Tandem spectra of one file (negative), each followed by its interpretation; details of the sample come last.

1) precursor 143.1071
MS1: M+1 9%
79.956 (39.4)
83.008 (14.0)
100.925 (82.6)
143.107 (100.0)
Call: Likely inorganic or metal-containing ion. A better scan would help confirm this. RT = 9.3 min Energy setting: 30.

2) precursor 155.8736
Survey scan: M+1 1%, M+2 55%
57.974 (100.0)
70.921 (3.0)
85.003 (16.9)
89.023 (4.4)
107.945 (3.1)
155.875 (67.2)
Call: Likely inorganic or metal-containing ion. RT = 9.2 min Energy setting: 30.

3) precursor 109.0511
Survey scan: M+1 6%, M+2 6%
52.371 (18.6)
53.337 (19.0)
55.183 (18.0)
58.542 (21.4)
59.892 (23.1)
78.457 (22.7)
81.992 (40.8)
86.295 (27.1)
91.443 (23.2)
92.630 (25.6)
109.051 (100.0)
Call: Tentative composition C3H9O4-. A better scan would help confirm this. Some main peaks are unassigned, so the spectrum may be mixed. RT = 8.8 min Energy setting: 30.

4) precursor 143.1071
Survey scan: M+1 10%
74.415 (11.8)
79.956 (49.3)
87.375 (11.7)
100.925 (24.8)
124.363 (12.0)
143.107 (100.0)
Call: Likely inorganic or metal-containing ion. RT = 9.0 min Energy setting: 30.

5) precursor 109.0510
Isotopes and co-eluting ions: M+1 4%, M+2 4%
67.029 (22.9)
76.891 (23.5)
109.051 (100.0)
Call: Tentative composition C3H9O4-. A better scan would help confirm this. RT = 8.9 min Energy setting: 30.

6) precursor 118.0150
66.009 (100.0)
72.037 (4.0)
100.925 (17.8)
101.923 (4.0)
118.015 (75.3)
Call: Composition C3H4NO4-; not identified further. A better scan would help confirm this. The spectrum may be mixed. RT = 9.1 min Energy setting: 30.

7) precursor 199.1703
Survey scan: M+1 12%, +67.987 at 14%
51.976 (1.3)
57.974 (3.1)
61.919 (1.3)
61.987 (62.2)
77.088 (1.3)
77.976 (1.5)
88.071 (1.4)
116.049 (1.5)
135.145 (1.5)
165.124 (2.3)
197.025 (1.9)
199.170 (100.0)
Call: Composition C12H23O2-; not identified further. A better scan would help confirm this. RT = 8.8 min Energy setting: 30.

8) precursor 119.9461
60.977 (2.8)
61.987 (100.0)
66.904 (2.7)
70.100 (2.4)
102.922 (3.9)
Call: Likely inorganic or metal-containing ion. RT = 9.1 min Energy setting: 30.

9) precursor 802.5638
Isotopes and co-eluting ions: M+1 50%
109.990 (10.6)
139.887 (9.5)
159.877 (11.3)
165.118 (12.7)
253.219 (100.0) "C16H29O2-"
281.249 (81.5) "C18H33O2-"
298.766 (11.6)
341.363 (14.5)
398.881 (11.9)
432.061 (13.9)
649.878 (10.8)
660.512 (16.7)
788.179 (12.6)
Call: Composition C43H81NO10P-; not identified further. Class: Glycerophospholipids. A better scan would help confirm this. RT = 8.8 min Energy setting: 30.

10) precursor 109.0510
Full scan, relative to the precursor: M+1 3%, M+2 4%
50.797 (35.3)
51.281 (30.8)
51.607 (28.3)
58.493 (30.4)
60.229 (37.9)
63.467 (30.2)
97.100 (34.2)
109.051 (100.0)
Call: Tentative composition C3H9O4-. A better scan would help confirm this. Some main peaks are unassigned, so the spectrum may be mixed. RT = 9.2 min Energy setting: 30.

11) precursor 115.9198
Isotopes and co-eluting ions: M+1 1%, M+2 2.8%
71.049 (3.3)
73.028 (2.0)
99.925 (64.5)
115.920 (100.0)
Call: Likely inorganic or metal-containing ion. A better scan would help confirm this. RT = 8.8 min Energy setting: 30.

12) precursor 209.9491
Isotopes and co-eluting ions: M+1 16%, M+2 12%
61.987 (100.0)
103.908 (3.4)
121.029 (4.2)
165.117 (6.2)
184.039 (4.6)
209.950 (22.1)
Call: Likely inorganic or metal-containing ion. A better scan would help confirm this. RT = 8.8 min Energy setting: 30.

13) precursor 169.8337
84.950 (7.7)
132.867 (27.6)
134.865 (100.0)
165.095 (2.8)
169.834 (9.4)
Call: Likely inorganic or metal-containing ion. RT = 9.2 min Energy setting: 30.

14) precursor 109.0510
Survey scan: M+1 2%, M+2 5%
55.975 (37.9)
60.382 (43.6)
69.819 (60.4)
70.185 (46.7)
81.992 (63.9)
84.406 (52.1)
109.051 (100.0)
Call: Tentative composition C3H9O4-. A better scan would help confirm this. Some main peaks are unassigned, so the spectrum may be mixed. RT = 8.7 min Energy setting: 30.

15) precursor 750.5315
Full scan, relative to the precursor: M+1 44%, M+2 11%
78.958 (55.5)
165.106 (17.4)
208.753 (10.2)
227.202 (100.0) "C14H27O2-"
255.234 (51.5) "C16H31O2-"
272.308 (9.3)
375.151 (11.4)
395.735 (9.7)
439.373 (10.9)
459.232 (11.9)
660.419 (16.9)
Call: C39H77NO10P-; most likely C38H76NO8P as [M+HCOO]-. No structure assigned. Class: Glycerophospholipids. A better scan would help confirm this. RT = 9.2 min Energy setting: 30.

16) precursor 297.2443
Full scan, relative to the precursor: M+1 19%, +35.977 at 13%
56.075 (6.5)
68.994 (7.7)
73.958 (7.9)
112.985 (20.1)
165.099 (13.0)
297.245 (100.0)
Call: Tentative composition C18H33O3-. RT = 9.2 min Energy setting: 30.

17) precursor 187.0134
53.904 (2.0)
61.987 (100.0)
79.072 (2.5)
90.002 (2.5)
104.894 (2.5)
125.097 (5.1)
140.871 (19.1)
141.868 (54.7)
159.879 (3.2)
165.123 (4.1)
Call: Likely inorganic or metal-containing ion. The spectrum may be mixed. RT = 8.7 min Energy setting: 30.

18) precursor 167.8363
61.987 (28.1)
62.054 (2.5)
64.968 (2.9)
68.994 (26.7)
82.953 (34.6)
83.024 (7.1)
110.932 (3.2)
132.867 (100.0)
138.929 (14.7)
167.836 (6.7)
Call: Likely inorganic or metal-containing ion. RT = 8.6 min Energy setting: 30.

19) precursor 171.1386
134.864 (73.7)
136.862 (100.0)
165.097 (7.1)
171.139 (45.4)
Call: Tentative composition C10H19O2-. A better scan would help confirm this. Some main peaks are unassigned, so the spectrum may be mixed. The spectrum may be mixed. RT = 9.3 min Energy setting: 30.

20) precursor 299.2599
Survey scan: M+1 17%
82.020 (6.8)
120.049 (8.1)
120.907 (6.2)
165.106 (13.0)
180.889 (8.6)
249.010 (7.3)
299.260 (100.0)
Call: Composition C18H35O3-; not identified further. A better scan would help confirm this. RT = 9.0 min Energy setting: 30.

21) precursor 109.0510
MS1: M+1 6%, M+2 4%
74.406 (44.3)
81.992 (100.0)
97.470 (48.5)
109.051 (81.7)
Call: Tentative composition C3H9O4-. A better scan would help confirm this. Some main peaks are unassigned, so the spectrum may be mixed. RT = 9.1 min Energy setting: 30.

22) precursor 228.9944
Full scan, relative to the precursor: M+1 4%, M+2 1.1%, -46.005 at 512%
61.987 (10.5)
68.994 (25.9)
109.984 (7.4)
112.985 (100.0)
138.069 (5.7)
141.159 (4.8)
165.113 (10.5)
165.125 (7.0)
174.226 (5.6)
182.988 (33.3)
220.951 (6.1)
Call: Composition C4H3F6O4-; not identified further. Another ion of the same compound would help confirm this. RT = 8.8 min Energy setting: 30.

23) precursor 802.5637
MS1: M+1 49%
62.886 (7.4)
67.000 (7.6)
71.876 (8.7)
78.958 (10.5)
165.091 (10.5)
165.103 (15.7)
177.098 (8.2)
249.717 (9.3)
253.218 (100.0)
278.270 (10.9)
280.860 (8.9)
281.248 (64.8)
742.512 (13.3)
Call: Composition C43H81NO10P-; not identified further. A better scan would help confirm this. RT = 9.2 min Energy setting: 30.

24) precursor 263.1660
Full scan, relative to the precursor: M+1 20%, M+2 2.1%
147.081 (6.8)
165.111 (7.2)
185.023 (3.6)
219.176 (35.4) "C15H23O- loss of CO2"
263.166 (100.0) "C16H23O3- (precursor)"
Call: Tentative composition C16H23O3-. RT = 9.1 min Energy setting: 30.
Chance of each structure for C16H24O3 [M-H]-: 2-(3,5-ditert-butyl-4-hydroxyphenyl)acetic acid, CC(C)(C)c1cc(CC(=O)O)cc(C(C)(C)C)c1O (0.06); Cc1cc(O)c(C(C)(C)CC(C)(C)C)cc1C(=O)O (0.04); something else (0.90)

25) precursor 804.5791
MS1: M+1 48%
61.987 (4.5)
78.958 (9.7)
165.126 (4.3)
253.219 (6.6) "C16H29O2-"
254.224 (6.5)
255.234 (86.4) "C16H31O2-"
281.249 (100.0) "C18H33O2-"
282.254 (6.9)
494.264 (4.5)
660.454 (5.8)
744.582 (4.5)
772.065 (4.8)
772.214 (6.0)
788.197 (5.2)
Call: Probably PC 34:1, C42H82NO8P, as [M+HCOO]-. RT = 8.8 min Energy setting: 30.

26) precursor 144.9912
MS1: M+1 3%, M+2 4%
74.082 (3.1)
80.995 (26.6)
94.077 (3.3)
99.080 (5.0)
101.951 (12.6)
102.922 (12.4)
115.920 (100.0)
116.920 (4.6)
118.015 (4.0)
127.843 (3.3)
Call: Likely inorganic or metal-containing ion. RT = 8.8 min Energy setting: 30.

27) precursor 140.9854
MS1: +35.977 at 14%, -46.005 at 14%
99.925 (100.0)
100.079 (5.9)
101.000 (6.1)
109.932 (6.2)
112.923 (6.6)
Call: Likely inorganic or metal-containing ion. RT = 8.9 min Energy setting: 30.

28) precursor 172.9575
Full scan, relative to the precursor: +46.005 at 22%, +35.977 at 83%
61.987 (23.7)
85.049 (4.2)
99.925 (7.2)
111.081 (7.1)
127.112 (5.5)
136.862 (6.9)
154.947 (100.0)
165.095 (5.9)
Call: Likely inorganic or metal-containing ion. RT = 9.0 min Energy setting: 30.

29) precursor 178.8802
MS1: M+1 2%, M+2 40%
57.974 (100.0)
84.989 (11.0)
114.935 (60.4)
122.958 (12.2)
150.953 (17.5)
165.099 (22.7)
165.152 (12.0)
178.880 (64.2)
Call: Likely inorganic or metal-containing ion. RT = 9.1 min Energy setting: 30.

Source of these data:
Organism: Homo sapiens
MS platform: Thermo Q Exactive Orbitrap
Sample metadata: material: cultured cells; strain: T24 bladder cancer cell line; method: negative mode, reversed phase; time: 24 h; sample source: T24 cells; treatment: Hypoxia plus glucose restriction
Study: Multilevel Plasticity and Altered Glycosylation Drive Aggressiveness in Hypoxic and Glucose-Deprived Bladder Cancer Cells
